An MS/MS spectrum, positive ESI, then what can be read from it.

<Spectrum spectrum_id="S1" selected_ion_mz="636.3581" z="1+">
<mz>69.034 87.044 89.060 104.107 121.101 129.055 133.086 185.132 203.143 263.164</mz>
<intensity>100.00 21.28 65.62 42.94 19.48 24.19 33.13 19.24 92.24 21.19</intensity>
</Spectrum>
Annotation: Best ion formula, uncertain: C30H54NO13+. This spectrum alone may not be enough to confirm it. Retention 6.2 min.

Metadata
Species: Homo sapiens
MS platform: Q Exactive
Study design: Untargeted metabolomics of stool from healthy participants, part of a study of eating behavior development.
Sample: extract: ethanol-water (9:1); clinical group: healthy; method: C18 RP-UHPLC, Q Exactive, positive mode; material: stool
Title: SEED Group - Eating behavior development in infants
Keywords: Metabolomics
